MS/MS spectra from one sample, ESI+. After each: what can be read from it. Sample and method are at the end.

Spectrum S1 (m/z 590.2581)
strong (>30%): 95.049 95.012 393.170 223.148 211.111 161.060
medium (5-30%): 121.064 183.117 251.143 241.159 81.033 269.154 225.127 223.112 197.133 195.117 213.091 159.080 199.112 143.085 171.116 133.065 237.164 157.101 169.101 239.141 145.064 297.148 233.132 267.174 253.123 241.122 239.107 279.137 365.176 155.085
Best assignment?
Best ion formula, uncertain: C30H40NO11+. tR 619 s.
Peak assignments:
  81.033: C5H5O+
  95.012: C5H3O2+
  95.049: C6H7O+
  121.064: C8H9O+
  133.065: C9H9O+
  143.085: C11H11+
  145.064: C10H9O+
  155.085: C12H11+
  157.101: C12H13+
  159.080: C11H11O+
  161.060: C10H9O2+
  169.101: C13H13+
  171.116: C13H15+
  183.117: C14H15+
  195.117: C15H15+
  197.133: C15H17+
  199.112: C14H15O+
  211.111: C15H15O+
  213.091: C14H13O2+
  223.112: C16H15O+
  223.148: C17H19+
  225.127: C16H17O+
  233.132: C18H17+
  237.164: C18H21+
  241.122: C16H17O2+
  241.159: C17H21O+
  251.143: C18H19O+
  253.123: C17H17O2+
  267.174: C19H23O+
  269.154: C18H21O2+
  279.137: C19H19O2+
  297.148: C19H21O3+
  393.170: C24H25O5+

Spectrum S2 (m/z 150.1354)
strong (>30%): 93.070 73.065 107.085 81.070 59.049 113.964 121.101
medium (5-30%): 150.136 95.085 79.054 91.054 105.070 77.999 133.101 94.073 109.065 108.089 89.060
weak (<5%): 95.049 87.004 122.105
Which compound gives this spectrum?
Ion formula C11H17+; adduct and structure open. What was isolated is the M+1 isotope of that ion. tR 619 s.

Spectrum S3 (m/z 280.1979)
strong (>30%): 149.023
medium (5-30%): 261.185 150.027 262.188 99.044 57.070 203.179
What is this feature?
Low-mass fragments fit 99.044 C5H7O2+, 57.070 C4H9+. No confident formula. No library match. tR 620 s.

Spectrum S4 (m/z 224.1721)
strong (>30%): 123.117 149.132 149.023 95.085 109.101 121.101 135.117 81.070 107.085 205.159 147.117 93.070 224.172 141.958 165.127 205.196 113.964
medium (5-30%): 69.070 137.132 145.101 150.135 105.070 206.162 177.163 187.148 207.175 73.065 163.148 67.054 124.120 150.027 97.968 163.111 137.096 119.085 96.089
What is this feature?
Best ion formula, uncertain: C14H23O2+. What was isolated is the M+1 isotope of that ion. tR 620 s.

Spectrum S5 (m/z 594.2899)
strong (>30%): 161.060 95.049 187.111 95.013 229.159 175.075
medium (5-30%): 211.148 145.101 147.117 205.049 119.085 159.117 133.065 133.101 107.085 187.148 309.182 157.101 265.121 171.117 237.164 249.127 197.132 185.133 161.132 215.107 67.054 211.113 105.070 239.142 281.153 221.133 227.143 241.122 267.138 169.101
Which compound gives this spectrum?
Best ion formula, uncertain: C30H44NO11+. tR 620 s.
Peak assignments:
  67.054: C5H7+
  95.013: C5H3O2+
  95.049: C6H7O+
  105.070: C8H9+
  107.085: C8H11+
  119.085: C9H11+
  133.065: C9H9O+
  133.101: C10H13+
  145.101: C11H13+
  147.117: C11H15+
  157.101: C12H13+
  159.117: C12H15+
  161.060: C10H9O2+
  161.132: C12H17+
  169.101: C13H13+
  171.117: C13H15+
  175.075: C11H11O2+
  185.133: C14H17+
  187.111: C13H15O+
  187.148: C14H19+
  197.132: C15H17+
  205.049: C11H9O4+
  211.148: C16H19+
  215.107: C14H15O2+
  227.143: C16H19O+
  229.159: C16H21O+
  237.164: C18H21+
  239.142: C17H19O+
  241.122: C16H17O2+
  249.127: C18H17O+
  265.121: C18H17O2+
  267.138: C18H19O2+
  281.153: C19H21O2+

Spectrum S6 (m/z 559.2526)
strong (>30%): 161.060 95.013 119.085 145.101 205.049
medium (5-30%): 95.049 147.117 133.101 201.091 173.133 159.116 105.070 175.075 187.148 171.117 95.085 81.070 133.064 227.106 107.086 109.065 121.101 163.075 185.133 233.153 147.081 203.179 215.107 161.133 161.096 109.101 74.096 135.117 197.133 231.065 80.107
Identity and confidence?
[M+H]+ of C30H38O10; a weak lead is CC(=O)OC1CC(=O)OC(C)(C)C2CC(OC(C)=O)C3(C)C(CCC4(C)C(c5ccoc5)OC(=O)C5OC543)C12C or something close to it. tR 620 s.
Chance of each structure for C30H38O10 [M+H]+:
  22% CC(=O)OC1CC(=O)OC(C)(C)C2CC(OC(C)=O)C3(C)C(CCC4(C)C(c5ccoc5)OC(=O)C5OC543)C12C
  78% none of these
Peak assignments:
  81.070: C6H9+
  95.013: C5H3O2+
  95.049: C6H7O+
  95.085: C7H11+
  105.070: C8H9+
  107.086: C8H11+
  109.065: C7H9O+
  109.101: C8H13+
  119.085: C9H11+
  121.101: C9H13+
  133.064: C9H9O+
  133.101: C10H13+
  135.117: C10H15+
  145.101: C11H13+
  147.081: C10H11O+
  147.117: C11H15+
  159.116: C12H15+
  161.060: C10H9O2+
  161.096: C11H13O+
  163.075: C10H11O2+
  171.117: C13H15+
  173.133: C13H17+
  175.075: C11H11O2+
  185.133: C14H17+
  187.148: C14H19+
  197.133: C15H17+
  201.091: C13H13O2+
  203.179: C15H23+
  205.049: C11H9O4+
  215.107: C14H15O2+
  227.106: C15H15O2+
  231.065: C13H11O4+
  233.153: C15H21O2+

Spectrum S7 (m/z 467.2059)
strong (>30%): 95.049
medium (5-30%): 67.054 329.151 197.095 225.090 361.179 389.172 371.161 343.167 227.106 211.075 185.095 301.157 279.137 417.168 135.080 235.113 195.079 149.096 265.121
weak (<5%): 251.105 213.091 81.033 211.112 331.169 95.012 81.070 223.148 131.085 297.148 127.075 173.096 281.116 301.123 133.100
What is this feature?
Best ion formula, uncertain: C27H31O7+. tR 622 s.
Chance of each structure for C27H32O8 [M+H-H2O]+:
  30% COC(=O)CC1C(C)(C)C(=O)C2CC3(O)C4=CC(=O)OC(c5ccoc5)C4(C)CCC3C1(C)C2=O
  70% none of these
Peak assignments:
  67.054: C5H7+
  81.033: C5H5O+
  81.070: C6H9+
  95.012: C5H3O2+
  95.049: C6H7O+
  127.075: C7H11O2+
  131.085: C10H11+
  133.100: C10H13+
  135.080: C9H11O+
  149.096: C10H13O+
  173.096: C12H13O+
  185.095: C13H13O+
  197.095: C14H13O+
  211.075: C14H11O2+
  211.112: C15H15O+
  213.091: C14H13O2+
  223.148: C17H19+
  225.090: C15H13O2+
  227.106: C15H15O2+
  251.105: C17H15O2+
  279.137: C19H19O2+
  281.116: C18H17O3+
  297.148: C19H21O3+
  301.123: C21H17O2+
  301.157: C22H21O+
  331.169: C23H23O2+
  361.179: C24H25O3+
  417.168: C26H25O5+ (CH6O2 lost)

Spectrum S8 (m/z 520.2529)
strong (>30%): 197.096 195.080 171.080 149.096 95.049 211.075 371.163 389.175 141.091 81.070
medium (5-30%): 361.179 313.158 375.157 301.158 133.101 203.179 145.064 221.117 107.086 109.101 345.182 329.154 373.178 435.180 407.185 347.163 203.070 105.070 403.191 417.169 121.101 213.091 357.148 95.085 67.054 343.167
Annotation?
Best ion formula, uncertain: C27H38NO9+. tR 624 s.
Peak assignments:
  67.054: C5H7+
  81.070: C6H9+
  95.049: C6H7O+
  95.085: C7H11+
  105.070: C8H9+
  107.086: C8H11+
  109.101: C8H13+
  121.101: C9H13+
  133.101: C10H13+
  141.091: C8H13O2+
  145.064: C10H9O+
  149.096: C10H13O+
  171.080: C12H11O+
  195.080: C14H11O+
  197.096: C14H13O+
  203.070: C12H11O3+
  203.179: C15H23+
  211.075: C14H11O2+
  213.091: C14H13O2+
  221.117: C13H17O3+
  357.148: C24H21O3+
  361.179: C24H25O3+
  371.163: C25H23O3+
  373.178: C25H25O3+
  375.157: C24H23O4+
  389.175: C25H25O4+
  407.185: C25H27O5+
  417.169: C26H25O5+
  435.180: C26H27O6+ (CH11NO3 lost)

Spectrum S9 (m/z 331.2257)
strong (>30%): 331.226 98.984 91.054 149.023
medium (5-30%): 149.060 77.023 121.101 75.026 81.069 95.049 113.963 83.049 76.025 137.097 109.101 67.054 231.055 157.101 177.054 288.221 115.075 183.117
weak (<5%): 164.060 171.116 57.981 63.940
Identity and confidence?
Best ion formula, uncertain: C21H31O3+. tR 624 s.
Peak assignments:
  67.054: C5H7+
  77.023: C2H5O3+
  81.069: C6H9+
  83.049: C5H7O+
  91.054: C7H7+
  95.049: C6H7O+
  109.101: C8H13+
  115.075: C6H11O2+
  121.101: C9H13+
  137.097: C9H13O+
  149.023: C8H5O3+
  149.060: C9H9O2+
  157.101: C12H13+
  171.116: C13H15+
  177.054: C10H9O3+
  183.117: C14H15+
  331.226: precursor

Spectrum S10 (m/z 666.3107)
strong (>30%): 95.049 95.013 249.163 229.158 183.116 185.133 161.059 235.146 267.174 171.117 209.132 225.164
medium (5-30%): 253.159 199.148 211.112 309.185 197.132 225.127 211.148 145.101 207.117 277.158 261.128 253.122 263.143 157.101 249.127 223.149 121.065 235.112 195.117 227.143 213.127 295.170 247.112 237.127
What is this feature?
Best ion formula, uncertain: C33H48NO13+. tR 625 s.
Peak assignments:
  95.013: C5H3O2+
  95.049: C6H7O+
  121.065: C8H9O+
  145.101: C11H13+
  157.101: C12H13+
  161.059: C10H9O2+
  171.117: C13H15+
  183.116: C14H15+
  185.133: C14H17+
  195.117: C15H15+
  197.132: C15H17+
  199.148: C15H19+
  207.117: C16H15+
  209.132: C16H17+
  211.112: C15H15O+
  211.148: C16H19+
  213.127: C15H17O+
  223.149: C17H19+
  225.127: C16H17O+
  225.164: C17H21+
  227.143: C16H19O+
  229.158: C16H21O+
  235.112: C17H15O+
  237.127: C17H17O+
  247.112: C18H15O+
  249.127: C18H17O+
  249.163: C19H21+
  253.122: C17H17O2+
  253.159: C18H21O+
  261.128: C19H17O+
  263.143: C19H19O+
  267.174: C19H23O+
  277.158: C20H21O+
  295.170: C20H23O2+
  309.185: C21H25O2+

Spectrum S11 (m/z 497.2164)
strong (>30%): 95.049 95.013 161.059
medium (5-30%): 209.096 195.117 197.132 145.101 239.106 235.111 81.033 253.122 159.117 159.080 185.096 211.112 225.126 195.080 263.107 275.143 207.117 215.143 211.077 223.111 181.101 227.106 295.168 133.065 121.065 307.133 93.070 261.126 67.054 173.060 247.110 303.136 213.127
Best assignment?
Ion C28H33O8+, likely [M+H]+ of C28H32O8; structure open. tR 627 s.
Peak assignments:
  67.054: C5H7+
  81.033: C5H5O+
  93.070: C7H9+
  95.013: C5H3O2+
  95.049: C6H7O+
  121.065: C8H9O+
  133.065: C9H9O+
  145.101: C11H13+
  159.080: C11H11O+
  159.117: C12H15+
  161.059: C10H9O2+
  173.060: C11H9O2+
  181.101: C14H13+
  185.096: C13H13O+
  195.080: C14H11O+
  195.117: C15H15+
  197.132: C15H17+
  207.117: C16H15+
  209.096: C15H13O+
  211.112: C15H15O+
  213.127: C15H17O+
  215.143: C15H19O+
  223.111: C16H15O+
  225.126: C16H17O+
  227.106: C15H15O2+
  235.111: C17H15O+
  239.106: C16H15O2+
  247.110: C18H15O+
  253.122: C17H17O2+
  261.126: C19H17O+
  263.107: C18H15O2+
  275.143: C20H19O+
  295.168: C20H23O2+
  307.133: C20H19O3+

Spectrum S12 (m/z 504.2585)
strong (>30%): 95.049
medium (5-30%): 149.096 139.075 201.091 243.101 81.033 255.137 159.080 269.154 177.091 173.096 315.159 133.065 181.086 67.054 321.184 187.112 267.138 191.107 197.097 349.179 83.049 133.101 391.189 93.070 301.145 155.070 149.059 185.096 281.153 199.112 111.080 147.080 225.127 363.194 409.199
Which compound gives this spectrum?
[M+NH4]+ of C27H34O8; a weak lead is 6-hydroxyangolensic acid methyl ester, C=C1C2CCC3(C)C(c4ccoc4)OC(=O)CC13OC1CC(=O)C(C)(C)C(C(O)C(=O)OC)C12C or something close to it. tR 629 s.
Chance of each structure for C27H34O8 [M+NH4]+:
  27% 6-hydroxyangolensic acid methyl ester, C=C1C2CCC3(C)C(c4ccoc4)OC(=O)CC13OC1CC(=O)C(C)(C)C(C(O)C(=O)OC)C12C
  14% C=C1C2CCC3(C)C(c4ccco4)OC(=O)CC13OC1CC(=O)C(C)(C)C(C(O)C(=O)OC)C12C
  59% none of these
Peak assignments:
  67.054: C5H7+
  81.033: C5H5O+
  83.049: C5H7O+
  93.070: C7H9+
  95.049: C6H7O+
  111.080: C7H11O+
  133.065: C9H9O+
  133.101: C10H13+
  139.075: C8H11O2+
  147.080: C10H11O+
  149.059: C9H9O2+
  149.096: C10H13O+
  155.070: C8H11O3+
  159.080: C11H11O+
  173.096: C12H13O+
  177.091: C11H13O2+
  181.086: C10H13O3+
  185.096: C13H13O+
  187.112: C13H15O+
  191.107: C12H15O2+
  197.097: C14H13O+
  199.112: C14H15O+
  201.091: C13H13O2+
  225.127: C16H17O+
  243.101: C15H15O3+
  255.137: C17H19O2+
  267.138: C18H19O2+
  269.154: C18H21O2+
  281.153: C19H21O2+
  315.159: C19H23O4+
  321.184: C22H25O2+
  363.194: C24H27O3+
  391.189: C25H27O4+
  409.199: C25H29O5+ (C2H9NO3 lost)

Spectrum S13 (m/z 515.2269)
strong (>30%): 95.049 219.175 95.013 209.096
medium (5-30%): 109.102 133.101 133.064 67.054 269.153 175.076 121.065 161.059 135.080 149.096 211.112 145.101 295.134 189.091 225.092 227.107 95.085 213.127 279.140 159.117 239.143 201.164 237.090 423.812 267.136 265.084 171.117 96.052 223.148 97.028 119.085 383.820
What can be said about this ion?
Best ion formula, uncertain: C28H35O9+. tR 629 s.
Peak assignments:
  67.054: C5H7+
  95.013: C5H3O2+
  95.049: C6H7O+
  95.085: C7H11+
  97.028: C5H5O2+
  109.102: C8H13+
  119.085: C9H11+
  121.065: C8H9O+
  133.064: C9H9O+
  133.101: C10H13+
  135.080: C9H11O+
  145.101: C11H13+
  149.096: C10H13O+
  159.117: C12H15+
  161.059: C10H9O2+
  171.117: C13H15+
  175.076: C11H11O2+
  189.091: C12H13O2+
  201.164: C15H21+
  209.096: C15H13O+
  211.112: C15H15O+
  213.127: C15H17O+
  219.175: C15H23O+
  223.148: C17H19+
  227.107: C15H15O2+
  237.090: C16H13O2+
  239.143: C17H19O+
  269.153: C18H21O2+

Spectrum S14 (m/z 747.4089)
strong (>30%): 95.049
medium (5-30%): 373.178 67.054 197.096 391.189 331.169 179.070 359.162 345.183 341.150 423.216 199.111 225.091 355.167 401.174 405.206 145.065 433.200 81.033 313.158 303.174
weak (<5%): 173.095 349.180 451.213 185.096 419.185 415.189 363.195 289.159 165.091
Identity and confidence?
Low-mass fragments fit 95.049 C6H7O+, 81.033 C5H5O+, 67.054 C5H7+. No confident formula. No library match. tR 629 s.

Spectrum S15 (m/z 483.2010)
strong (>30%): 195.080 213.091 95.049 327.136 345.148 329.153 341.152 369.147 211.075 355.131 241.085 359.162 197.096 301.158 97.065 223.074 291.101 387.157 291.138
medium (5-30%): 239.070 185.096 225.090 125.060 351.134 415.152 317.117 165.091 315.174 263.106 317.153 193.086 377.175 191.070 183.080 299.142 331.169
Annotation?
Ranked ion formulas (unconfirmed): C27H31O8+ (90% of fragment height). Under C27H31O8+: main product ions: 415.152 C26H23O5+, 377.175 C24H25O4+, 369.147 C25H21O3+, 359.162 C24H23O3+, 355.131 C24H19O3+, 345.148 C23H21O3+, 341.152 C24H21O2+, 331.169 C23H23O2+, 329.153 C23H21O2+, 317.153 C22H21O2+, 317.117 C21H17O3+, 315.174 C23H23O+, 301.158 C22H21O+, 299.142 C22H19O+, 291.138 C20H19O2+, 291.101 C19H15O3+, 263.106 C18H15O2+, 241.085 C15H13O3+, 239.070 C15H11O3+, 225.090 C15H13O2+, 223.074 C15H11O2+, 213.091 C14H13O2+, 211.075 C14H11O2+, 197.096 C14H13O+, 195.080 C14H11O+, 193.086 C11H13O3+, 191.070 C11H11O3+, 185.096 C13H13O+, 183.080 C13H11O+, 165.091 C10H13O2+, 125.060 C7H9O2+, 97.065 C6H9O+, 95.049 C6H7O+. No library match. tR 630 s.

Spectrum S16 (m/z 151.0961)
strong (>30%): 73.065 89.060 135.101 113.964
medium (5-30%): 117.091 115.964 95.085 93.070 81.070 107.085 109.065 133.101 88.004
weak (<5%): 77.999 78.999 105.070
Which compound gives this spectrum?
Ion C6H15O4+, likely [M+H]+ of C6H14O4; structure open. tR 631 s.

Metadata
Listed for the study as a whole: Aspergillaceae sp., Meruliaceae sp.
Acquired on: Q Exactive Plus
Run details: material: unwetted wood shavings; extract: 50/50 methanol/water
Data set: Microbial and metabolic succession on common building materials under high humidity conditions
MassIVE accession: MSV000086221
